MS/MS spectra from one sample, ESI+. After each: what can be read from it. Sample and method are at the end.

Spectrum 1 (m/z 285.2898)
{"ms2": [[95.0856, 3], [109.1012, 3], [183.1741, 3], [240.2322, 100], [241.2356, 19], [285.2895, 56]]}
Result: [M+H]+ of C17H36N2O; probably N-[3-(Dimethylamino)propyl]dodecanamide, CCCCCCCCCCCC(=O)NCCCN(C)C or a near isomer. Retention 5.0 min.
Ranked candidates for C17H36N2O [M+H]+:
  N-[3-(Dimethylamino)propyl]dodecanamide, CCCCCCCCCCCC(=O)NCCCN(C)C: 90%
  none of these: 10%
Peak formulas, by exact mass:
  240.2322 C15H30NO+
  285.2895 C17H37N2O+ precursor

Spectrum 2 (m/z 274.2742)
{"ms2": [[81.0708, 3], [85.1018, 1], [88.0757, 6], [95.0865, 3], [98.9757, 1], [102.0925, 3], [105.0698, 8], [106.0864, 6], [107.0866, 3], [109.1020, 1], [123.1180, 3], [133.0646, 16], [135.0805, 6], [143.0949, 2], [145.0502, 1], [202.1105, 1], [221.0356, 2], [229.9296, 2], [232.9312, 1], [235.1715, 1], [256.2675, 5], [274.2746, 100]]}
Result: Composition C16H36NO2+; not identified further. Retention 5.0 min.

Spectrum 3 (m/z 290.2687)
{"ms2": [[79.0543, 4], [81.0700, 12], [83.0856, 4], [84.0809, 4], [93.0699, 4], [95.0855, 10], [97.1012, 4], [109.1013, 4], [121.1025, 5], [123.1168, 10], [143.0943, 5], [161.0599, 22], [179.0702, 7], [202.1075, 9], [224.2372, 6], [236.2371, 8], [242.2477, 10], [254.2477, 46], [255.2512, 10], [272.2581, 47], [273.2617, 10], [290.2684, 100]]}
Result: C16H36NO3+; most likely C16H35NO3 as [M+H]+. No structure assigned. Retention 4.9 min.
Peak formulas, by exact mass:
  79.0543 C6H7+
  81.0700 C6H9+
  83.0856 C6H11+
  84.0809 C5H10N+
  93.0699 C7H9+
  95.0855 C7H11+
  97.1012 C7H13+
  109.1013 C8H13+
  224.2372 C15H30N+
  236.2371 C16H30N+
  242.2477 C15H32NO+
  254.2477 C16H32NO+
  272.2581 C16H34NO2+
  290.2684 C16H36NO3+ precursor

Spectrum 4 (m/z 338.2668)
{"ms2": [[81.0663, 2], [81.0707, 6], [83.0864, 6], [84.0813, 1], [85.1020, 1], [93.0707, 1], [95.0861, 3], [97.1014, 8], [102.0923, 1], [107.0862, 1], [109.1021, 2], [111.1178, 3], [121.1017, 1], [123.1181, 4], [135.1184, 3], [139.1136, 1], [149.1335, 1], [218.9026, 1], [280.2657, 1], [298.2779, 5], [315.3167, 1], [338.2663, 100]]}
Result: C18H37NNaO3+; most likely C18H37NO3 as [M+Na]+. No structure assigned. This ion alone may not settle the call. Retention 5.0 min.
Peak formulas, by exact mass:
  81.0707 C6H9+
  83.0864 C6H11+
  84.0813 C5H10N+
  85.1020 C6H13+
  93.0707 C7H9+
  95.0861 C7H11+
  97.1014 C7H13+
  102.0923 C5H12NO+
  107.0862 C8H11+
  109.1021 C8H13+
  111.1178 C8H15+
  149.1335 C11H17+
  338.2663 C18H37NNaO3+ precursor

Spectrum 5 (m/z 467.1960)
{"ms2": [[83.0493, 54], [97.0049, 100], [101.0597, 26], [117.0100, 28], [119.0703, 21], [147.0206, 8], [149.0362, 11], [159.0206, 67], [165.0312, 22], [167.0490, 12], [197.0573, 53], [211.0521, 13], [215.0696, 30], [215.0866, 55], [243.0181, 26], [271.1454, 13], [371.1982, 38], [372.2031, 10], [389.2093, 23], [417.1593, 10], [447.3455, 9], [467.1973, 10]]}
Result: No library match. Formula: undetermined. By mass alone: 119.0703 C5H11O3+, 83.0493 C5H7O+. Retention 5.0 min.

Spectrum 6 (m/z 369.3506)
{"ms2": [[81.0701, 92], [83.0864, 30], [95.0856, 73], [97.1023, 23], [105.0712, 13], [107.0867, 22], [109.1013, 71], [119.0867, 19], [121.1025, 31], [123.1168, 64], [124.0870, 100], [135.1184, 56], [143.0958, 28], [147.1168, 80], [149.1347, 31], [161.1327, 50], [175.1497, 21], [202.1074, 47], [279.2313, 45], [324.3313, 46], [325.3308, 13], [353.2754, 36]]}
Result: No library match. Formula: undetermined. By mass alone: 161.1327 C12H17+, 147.1168 C11H15+, 124.0870 C6H10N3+, 109.1013 C8H13+, 95.0856 C7H11+, 83.0864 C6H11+, 81.0701 C6H9+. Retention 4.9 min.

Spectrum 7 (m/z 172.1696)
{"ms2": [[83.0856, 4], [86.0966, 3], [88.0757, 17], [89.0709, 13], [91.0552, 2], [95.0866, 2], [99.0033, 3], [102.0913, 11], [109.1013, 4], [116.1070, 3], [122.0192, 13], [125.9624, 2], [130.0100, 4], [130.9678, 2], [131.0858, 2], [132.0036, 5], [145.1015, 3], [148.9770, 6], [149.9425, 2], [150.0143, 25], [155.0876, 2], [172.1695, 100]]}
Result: Composition C10H22NO+; not identified further. Retention 4.9 min.

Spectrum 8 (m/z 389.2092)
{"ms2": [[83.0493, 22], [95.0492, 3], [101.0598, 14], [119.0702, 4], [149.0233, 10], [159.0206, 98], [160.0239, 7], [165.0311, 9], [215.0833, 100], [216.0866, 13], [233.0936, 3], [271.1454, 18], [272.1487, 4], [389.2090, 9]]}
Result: [M+H]+ of C19H33O6P; best candidate, uncertain: CC(C)(C)c1ccc(OP(O)OCC(CO)(CO)CO)c(C(C)(C)C)c1. Retention 4.9 min.
Ranked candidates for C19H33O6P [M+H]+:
  CC(C)(C)c1ccc(OP(O)OCC(CO)(CO)CO)c(C(C)(C)C)c1: 51%
  none of these: 49%
Peak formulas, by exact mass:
  83.0493 C5H7O+
  101.0598 C5H9O2+
  149.0233 C8H5O3+
  159.0206 C6H8O3P+
  165.0311 C5H10O4P+
  215.0833 C10H16O3P+
  271.1454 C14H24O3P+
  389.2090 C19H34O6P+ precursor

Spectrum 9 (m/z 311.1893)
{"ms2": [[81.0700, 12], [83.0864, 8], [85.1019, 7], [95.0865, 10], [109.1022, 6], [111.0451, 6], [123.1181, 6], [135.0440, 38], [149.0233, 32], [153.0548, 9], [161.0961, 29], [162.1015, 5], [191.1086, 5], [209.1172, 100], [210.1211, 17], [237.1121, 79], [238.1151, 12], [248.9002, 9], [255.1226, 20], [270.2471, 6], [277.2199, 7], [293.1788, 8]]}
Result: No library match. Formula: undetermined. By mass alone: 95.0865 C7H11+, 85.1019 C6H13+, 83.0864 C6H11+, 81.0700 C6H9+. Retention 5.0 min.

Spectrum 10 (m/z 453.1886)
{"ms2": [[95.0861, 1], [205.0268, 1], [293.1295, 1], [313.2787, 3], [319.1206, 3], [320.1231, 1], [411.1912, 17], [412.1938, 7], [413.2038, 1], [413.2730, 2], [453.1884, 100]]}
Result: Tentative composition C24H30NaO7+. This ion alone may not settle the call. Retention 4.9 min.

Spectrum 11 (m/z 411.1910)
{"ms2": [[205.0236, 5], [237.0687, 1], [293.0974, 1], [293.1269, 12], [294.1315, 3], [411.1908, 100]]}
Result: C19H33NaO6P+; most likely C19H33O6P as [M+Na]+. No structure assigned. Likely class: Benzene and substituted derivatives. This ion alone may not settle the call. Retention 4.9 min.
Peak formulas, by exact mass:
  205.0236 C5H11NaO5P+
  293.1269 C14H23NaO3P+
  411.1908 C19H33NaO6P+ precursor

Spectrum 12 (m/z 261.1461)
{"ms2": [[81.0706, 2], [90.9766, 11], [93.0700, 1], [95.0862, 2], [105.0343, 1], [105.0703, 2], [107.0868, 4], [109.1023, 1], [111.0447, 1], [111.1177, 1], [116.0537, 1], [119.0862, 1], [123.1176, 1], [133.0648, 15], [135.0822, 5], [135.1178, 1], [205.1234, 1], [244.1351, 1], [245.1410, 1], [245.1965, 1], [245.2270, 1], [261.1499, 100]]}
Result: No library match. Formula: undetermined. By mass alone: 119.0862 C9H11+, 111.1177 C8H15+, 111.0447 C6H7O2+, 105.0703 C8H9+, 95.0862 C7H11+, 93.0700 C7H9+, 81.0706 C6H9+. Retention 4.9 min.

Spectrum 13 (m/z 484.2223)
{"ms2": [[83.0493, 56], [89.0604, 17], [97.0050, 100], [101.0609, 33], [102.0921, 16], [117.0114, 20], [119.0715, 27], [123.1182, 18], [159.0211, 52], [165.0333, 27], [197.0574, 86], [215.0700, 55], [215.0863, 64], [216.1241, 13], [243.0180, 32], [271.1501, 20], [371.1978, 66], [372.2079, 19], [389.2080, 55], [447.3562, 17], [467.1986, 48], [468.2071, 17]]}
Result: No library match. Ranked ion formulas (unconfirmed): C24H35N3NaO4S+ (89% of fragment height). By mass alone: 102.0921 C5H12NO+, 89.0604 C4H9O2+, 83.0493 C5H7O+. Often a marker: 89.0604 (polyethylene glycol unit); isomers are possible. Retention 5.0 min.

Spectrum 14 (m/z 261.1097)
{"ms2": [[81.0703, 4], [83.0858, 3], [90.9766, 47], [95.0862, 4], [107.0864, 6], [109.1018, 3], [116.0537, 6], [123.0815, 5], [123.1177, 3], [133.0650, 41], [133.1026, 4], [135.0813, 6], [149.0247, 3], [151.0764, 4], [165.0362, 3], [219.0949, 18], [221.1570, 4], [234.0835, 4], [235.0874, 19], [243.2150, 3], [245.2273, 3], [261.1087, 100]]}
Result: Tentative composition C13H18NaO4+. This ion alone may not settle the call. Retention 5.0 min.

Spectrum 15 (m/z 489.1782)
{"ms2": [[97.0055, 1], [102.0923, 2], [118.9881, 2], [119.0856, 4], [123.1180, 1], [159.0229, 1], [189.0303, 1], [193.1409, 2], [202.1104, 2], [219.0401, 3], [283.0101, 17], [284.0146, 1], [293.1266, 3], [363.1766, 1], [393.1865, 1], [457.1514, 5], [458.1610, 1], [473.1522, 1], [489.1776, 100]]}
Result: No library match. Formula: undetermined. Precursor loses CH4O to 457.1514. By mass alone: 119.0856 C9H11+, 102.0923 C5H12NO+. Retention 5.0 min.

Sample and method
The study covers: Homo sapiens, Propionibacterium acnes
MS platform: Q Exactive
Preparation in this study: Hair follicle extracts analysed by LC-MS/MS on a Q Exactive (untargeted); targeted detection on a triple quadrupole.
Material: hair follicle extract
Title: hair follicles propimycin detection
